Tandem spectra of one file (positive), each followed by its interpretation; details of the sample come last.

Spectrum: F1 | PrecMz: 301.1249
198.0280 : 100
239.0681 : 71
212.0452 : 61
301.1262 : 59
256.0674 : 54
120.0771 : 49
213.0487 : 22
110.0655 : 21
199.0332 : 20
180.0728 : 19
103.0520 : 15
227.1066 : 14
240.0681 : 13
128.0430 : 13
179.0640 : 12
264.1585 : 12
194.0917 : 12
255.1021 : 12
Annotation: Mass differences fit C2H7N to 256.0674. Formula: undetermined. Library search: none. Retention 3.7 min.

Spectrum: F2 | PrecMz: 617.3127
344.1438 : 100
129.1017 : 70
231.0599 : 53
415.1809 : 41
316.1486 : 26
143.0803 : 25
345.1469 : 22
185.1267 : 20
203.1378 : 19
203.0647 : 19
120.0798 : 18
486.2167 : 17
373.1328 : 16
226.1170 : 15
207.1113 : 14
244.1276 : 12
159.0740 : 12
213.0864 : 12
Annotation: Low-mass fragments fit 143.0803 C6H11N2O2+. Formula: undetermined. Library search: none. Retention 3.7 min.

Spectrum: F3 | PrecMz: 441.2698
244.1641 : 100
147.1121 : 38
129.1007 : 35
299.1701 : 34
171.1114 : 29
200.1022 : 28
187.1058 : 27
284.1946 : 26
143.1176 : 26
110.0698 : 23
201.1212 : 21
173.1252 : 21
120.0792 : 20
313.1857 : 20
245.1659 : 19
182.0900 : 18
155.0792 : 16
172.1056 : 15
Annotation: Low-mass fragments fit 143.1176 C7H15N2O+. Formula: undetermined. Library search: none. Retention 3.9 min.

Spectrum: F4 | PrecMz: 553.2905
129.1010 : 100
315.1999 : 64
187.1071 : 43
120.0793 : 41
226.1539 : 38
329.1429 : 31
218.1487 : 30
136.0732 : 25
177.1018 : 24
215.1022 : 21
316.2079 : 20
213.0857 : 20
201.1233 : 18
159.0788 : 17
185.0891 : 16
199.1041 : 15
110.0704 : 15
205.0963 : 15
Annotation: Formula: undetermined. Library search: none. Retention 4.0 min.

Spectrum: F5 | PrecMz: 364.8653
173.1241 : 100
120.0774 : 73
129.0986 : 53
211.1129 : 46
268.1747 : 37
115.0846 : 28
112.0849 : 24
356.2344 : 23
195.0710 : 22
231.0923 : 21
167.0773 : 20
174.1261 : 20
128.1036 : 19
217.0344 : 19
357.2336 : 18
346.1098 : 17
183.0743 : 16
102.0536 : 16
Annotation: Low-mass fragments fit 102.0536 C4H8NO2+. Formula: undetermined. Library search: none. Retention 3.7 min.

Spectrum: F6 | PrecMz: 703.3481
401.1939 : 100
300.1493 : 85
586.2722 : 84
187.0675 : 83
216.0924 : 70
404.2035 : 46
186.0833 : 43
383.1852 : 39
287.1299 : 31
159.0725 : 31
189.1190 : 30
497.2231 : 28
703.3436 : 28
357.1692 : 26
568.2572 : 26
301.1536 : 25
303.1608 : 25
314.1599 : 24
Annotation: Formula candidates: C40H46F3N4O4+ (100% of fragment height). Top candidate: [M+H]+ of C40H45F3N4O4. Assuming C40H46F3N4O4+: fragments: 586.2722 C36H38F2NO4+, 189.1190 C9H15F2N2+. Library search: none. Retention 3.4 min.

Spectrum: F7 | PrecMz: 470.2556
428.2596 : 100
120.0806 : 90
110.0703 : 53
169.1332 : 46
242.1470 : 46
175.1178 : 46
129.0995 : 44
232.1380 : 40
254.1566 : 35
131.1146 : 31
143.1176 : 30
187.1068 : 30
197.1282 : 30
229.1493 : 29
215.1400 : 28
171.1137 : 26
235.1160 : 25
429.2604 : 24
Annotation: Low-mass fragments fit 169.1332 C9H17N2O+, 143.1176 C7H15N2O+. Formula: undetermined. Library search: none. Retention 4.0 min.

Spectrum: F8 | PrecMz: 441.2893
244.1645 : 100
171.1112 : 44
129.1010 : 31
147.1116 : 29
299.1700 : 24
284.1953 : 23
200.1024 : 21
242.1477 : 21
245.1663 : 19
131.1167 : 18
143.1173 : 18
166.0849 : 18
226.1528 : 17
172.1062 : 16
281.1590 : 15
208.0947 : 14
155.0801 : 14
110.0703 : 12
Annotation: Low-mass fragments fit 147.1116 C6H15N2O2+. Formula: undetermined. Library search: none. Retention 3.9 min.

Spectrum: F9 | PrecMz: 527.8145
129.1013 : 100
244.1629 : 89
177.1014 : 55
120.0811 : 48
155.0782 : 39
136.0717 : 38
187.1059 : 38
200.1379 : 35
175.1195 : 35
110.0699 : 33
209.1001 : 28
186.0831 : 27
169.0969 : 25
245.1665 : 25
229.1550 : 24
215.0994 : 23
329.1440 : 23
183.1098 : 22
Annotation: Formula: undetermined. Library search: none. Retention 3.8 min.

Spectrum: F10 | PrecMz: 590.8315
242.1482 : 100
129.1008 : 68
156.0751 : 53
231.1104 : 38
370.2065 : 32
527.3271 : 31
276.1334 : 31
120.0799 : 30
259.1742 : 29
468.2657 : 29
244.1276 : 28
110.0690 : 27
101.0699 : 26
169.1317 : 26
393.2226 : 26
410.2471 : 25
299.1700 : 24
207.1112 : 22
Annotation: Low-mass fragments fit 101.0699 C4H9N2O+. Formula: undetermined. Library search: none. Retention 3.9 min.

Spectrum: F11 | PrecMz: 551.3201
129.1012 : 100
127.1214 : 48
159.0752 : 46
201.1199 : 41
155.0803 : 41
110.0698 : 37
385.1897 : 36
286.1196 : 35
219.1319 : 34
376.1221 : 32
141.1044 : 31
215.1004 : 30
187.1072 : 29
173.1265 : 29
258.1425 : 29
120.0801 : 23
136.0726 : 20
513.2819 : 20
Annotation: Low-mass fragments fit 159.0752 C6H11N2O3+, 127.1214 C7H15N2+. Formula: undetermined. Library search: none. Retention 3.8 min.

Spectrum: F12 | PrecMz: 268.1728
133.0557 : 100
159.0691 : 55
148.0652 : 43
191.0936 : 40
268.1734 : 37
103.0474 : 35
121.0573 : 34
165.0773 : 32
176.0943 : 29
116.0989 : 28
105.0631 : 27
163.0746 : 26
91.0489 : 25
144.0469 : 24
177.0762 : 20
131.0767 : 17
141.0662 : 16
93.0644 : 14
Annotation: Tentative composition C15H26NOS+. Some main peaks are unassigned, so the spectrum may be mixed. Retention 3.6 min.

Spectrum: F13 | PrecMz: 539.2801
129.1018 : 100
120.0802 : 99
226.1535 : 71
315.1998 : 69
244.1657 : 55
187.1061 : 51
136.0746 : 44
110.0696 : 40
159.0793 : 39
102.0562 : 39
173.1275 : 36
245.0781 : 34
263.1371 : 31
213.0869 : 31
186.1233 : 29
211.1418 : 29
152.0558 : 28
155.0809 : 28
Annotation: Formula: undetermined. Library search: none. Retention 4.0 min.

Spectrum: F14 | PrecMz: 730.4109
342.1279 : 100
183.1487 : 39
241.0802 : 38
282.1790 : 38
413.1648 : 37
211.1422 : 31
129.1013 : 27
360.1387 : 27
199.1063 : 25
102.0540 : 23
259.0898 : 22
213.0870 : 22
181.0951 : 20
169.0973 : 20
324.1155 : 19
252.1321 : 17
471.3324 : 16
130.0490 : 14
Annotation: Low-mass fragments fit 130.0490 C5H8NO3+, 102.0540 C4H8NO2+. Formula: undetermined. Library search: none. Retention 3.8 min.

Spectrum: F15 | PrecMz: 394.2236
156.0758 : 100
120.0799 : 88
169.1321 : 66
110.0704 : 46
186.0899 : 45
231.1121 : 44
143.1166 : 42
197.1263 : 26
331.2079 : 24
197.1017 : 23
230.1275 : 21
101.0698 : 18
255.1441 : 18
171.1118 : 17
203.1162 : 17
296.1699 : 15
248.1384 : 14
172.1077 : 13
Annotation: Low-mass fragments fit 101.0698 C4H9N2O+. Formula: undetermined. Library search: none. Retention 3.9 min.

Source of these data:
Organism or sample type: Homo sapiens
Acquired on: maXis
Method: aqueous extract, maXis
Material: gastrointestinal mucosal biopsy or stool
Dataset: Human dataset
Repository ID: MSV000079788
